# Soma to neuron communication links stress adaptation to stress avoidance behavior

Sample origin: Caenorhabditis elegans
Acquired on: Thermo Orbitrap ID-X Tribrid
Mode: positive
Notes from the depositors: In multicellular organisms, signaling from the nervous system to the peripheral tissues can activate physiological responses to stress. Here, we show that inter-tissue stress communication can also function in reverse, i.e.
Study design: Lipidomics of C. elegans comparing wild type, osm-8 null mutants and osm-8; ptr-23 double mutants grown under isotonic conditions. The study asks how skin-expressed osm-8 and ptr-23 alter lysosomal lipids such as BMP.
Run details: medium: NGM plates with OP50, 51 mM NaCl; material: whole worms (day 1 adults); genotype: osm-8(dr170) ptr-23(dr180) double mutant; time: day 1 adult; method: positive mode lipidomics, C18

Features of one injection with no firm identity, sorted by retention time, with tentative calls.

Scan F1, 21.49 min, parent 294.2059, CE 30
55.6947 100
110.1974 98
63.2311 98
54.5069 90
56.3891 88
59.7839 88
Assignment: Ion formula C17H28NO3+; adduct and structure open. This scan alone may not settle the call. Much of the strong signal is not assigned to this ion.

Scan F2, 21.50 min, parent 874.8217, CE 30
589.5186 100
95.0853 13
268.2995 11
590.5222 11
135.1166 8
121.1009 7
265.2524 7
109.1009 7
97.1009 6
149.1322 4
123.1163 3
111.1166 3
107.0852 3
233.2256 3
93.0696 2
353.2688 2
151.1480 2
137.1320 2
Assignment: Ion formula probably C56H108NO5+.
Peaks:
589.5186 C38H69O4+
268.2995 C18H38N+
265.2524 C18H33O+
149.1322 C11H17+
135.1166 C10H15+
121.1009 C9H13+
109.1009 C8H13+
97.1009 C7H13+
95.0853 C7H11+

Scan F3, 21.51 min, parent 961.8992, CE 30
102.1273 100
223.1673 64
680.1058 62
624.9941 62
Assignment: Ion formula C61H118NO6+; adduct and structure open. What was isolated is the M+1 isotope of that ion.

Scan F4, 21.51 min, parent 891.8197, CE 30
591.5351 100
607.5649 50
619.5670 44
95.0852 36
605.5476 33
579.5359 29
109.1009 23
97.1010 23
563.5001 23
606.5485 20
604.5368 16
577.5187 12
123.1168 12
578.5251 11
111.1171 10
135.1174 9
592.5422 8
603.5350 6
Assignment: Ion formula probably C56H108NO6+.

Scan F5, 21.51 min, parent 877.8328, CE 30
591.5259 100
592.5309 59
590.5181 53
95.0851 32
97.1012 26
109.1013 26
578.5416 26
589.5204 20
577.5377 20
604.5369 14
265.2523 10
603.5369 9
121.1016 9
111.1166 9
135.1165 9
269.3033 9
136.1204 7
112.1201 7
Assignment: Ion formula probably C55H109N2O5+. This ion alone may not settle the call.

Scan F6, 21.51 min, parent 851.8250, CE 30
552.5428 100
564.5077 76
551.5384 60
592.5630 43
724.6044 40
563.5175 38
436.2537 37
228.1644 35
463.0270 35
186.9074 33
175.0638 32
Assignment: Ion formula probably C54H108NO5+. What was isolated is the M+1 isotope of that ion.

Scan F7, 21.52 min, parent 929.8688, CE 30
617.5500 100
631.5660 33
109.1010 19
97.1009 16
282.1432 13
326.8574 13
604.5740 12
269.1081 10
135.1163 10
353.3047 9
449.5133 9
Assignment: Ion formula probably C60H114NO5+.

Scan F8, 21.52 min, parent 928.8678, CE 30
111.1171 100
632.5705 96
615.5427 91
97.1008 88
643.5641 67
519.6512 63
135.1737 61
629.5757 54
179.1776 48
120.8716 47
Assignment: Ion formula probably C60H114NO5+. This scan alone may not settle the call.

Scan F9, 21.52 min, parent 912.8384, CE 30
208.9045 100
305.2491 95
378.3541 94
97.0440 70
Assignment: Ion formula probably C59H110NO5+. This scan alone may not settle the call.

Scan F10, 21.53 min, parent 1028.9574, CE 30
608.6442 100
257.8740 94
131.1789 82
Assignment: Ion formula probably C66H126NO6+. This scan alone may not settle the call. Much of the strong signal is not assigned to this ion.

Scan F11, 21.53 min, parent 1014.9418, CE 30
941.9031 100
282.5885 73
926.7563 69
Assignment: Ion formula probably C65H124NO6+. This scan alone may not settle the call. Much of the strong signal is not assigned to this ion.

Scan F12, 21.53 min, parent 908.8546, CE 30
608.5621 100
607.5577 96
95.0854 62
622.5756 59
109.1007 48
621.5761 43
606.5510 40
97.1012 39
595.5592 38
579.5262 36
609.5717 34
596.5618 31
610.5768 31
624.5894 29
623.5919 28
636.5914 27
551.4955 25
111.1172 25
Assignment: Ion formula probably C57H112NO6+. What was isolated is the M+2 isotope of that ion.

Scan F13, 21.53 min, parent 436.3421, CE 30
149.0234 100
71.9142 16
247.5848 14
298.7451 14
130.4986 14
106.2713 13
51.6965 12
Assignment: Ion formula C26H46NO4+; adduct and structure open.
Peaks:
149.0234 C8H5O3+

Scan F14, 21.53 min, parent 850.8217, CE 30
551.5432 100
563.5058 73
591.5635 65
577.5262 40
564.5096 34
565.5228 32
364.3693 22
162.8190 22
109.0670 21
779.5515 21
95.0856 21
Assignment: Ion formula probably C54H108NO5+. This scan alone may not settle the call.

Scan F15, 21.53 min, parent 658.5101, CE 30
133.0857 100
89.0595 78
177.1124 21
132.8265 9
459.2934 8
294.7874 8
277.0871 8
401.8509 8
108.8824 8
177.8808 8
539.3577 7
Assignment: C33H72NO11+; most likely C33H68O11 as [M+NH4]+. No structure assigned. Likely class: Organooxygen compounds.
Peaks:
177.1124 C8H17O4+
133.0857 C6H13O3+
89.0595 C4H9O2+
Possible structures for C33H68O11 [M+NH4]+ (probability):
0.22 C13-Alcohol-10-ethoxylate, CCCCCCCCCCCCCOCCOCCOCCOCCOCCOCCOCCOCCOCCOCCO
0.78 not listed

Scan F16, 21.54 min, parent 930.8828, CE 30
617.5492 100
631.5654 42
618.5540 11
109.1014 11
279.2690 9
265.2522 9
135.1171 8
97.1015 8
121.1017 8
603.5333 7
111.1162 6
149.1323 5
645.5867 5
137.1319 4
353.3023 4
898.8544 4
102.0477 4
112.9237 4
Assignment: Ion formula probably C60H116NO5+. The spectrum may be mixed.
Peaks:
898.8544 C59H112NO4+
631.5654 C41H75O4+
617.5492 C40H73O4+
603.5333 C39H71O4+
265.2522 C18H33O+
149.1323 C11H17+
137.1319 C10H17+
135.1171 C10H15+
121.1017 C9H13+
111.1162 C8H15+
109.1014 C8H13+
97.1015 C7H13+

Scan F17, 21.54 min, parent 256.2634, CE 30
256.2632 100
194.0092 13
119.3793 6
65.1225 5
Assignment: Ion formula probably C16H34NO+. May be an in-source fragment.

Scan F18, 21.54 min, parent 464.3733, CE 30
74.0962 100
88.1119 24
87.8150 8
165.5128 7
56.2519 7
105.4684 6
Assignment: Ion formula probably C28H50NO4+.
Peaks:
88.1119 C5H14N+
74.0962 C4H12N+

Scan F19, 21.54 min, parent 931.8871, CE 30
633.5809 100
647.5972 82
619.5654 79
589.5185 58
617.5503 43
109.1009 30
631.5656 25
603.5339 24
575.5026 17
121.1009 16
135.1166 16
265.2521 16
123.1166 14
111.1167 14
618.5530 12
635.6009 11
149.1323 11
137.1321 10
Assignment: Low-mass fragments fit 149.1323 C11H17+, 137.1321 C10H17+, 135.1166 C10H15+, 123.1166 C9H15+, 121.1009 C9H13+, 111.1167 C8H15+, 109.1009 C8H13+. The spectrum may be mixed.

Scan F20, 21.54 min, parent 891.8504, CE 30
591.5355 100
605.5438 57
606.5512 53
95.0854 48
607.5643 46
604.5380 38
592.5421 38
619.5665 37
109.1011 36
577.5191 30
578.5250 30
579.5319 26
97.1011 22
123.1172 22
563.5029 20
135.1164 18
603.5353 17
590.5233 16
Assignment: Ion formula probably C56H111N2O5+. This ion alone may not settle the call.
Peaks:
619.5665 C40H75O4+
607.5643 C39H75O4+
579.5319 C37H71O4+
577.5191 C37H69O4+
563.5029 C36H67O4+
135.1164 C10H15+
123.1172 C9H15+
109.1011 C8H13+
97.1011 C7H13+
95.0854 C7H11+

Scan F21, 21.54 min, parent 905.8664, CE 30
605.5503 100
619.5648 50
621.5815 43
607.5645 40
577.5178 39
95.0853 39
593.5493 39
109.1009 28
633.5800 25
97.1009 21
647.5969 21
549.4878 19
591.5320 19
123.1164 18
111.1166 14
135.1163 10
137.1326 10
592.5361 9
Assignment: Ion formula probably C57H113N2O5+. This ion alone may not settle the call. The spectrum may be mixed.
Peaks:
647.5969 C42H79O4+
633.5800 C41H77O4+
621.5815 C40H77O4+
619.5648 C40H75O4+
607.5645 C39H75O4+
605.5503 C39H73O4+
593.5493 C38H73O4+
591.5320 C38H71O4+
577.5178 C37H69O4+
549.4878 C35H65O4+
137.1326 C10H17+
135.1163 C10H15+
123.1164 C9H15+
111.1166 C8H15+
109.1009 C8H13+
97.1009 C7H13+
95.0853 C7H11+

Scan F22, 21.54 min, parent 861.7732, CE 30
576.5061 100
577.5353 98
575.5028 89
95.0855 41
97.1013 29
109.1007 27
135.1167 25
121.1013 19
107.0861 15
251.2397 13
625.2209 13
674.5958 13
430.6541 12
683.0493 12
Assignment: Ion formula C54H102NO6+; adduct and structure open. What was isolated is the M+1 isotope of that ion. The spectrum may be mixed.

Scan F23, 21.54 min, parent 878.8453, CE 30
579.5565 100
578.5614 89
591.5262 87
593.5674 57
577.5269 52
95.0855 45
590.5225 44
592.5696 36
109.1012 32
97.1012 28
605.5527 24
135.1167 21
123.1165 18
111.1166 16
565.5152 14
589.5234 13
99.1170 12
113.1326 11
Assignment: Ion formula probably C56H110NO5+. What was isolated is the M+2 isotope of that ion.

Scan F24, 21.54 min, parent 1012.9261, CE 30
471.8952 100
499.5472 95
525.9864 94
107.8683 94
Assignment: Ion formula probably C65H122NO6+. Much of the strong signal is not assigned to this ion.

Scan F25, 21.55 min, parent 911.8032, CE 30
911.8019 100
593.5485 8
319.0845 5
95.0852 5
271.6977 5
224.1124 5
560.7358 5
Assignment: Ion formula C57H108NaO6+; adduct and structure open. This ion alone may not settle the call.
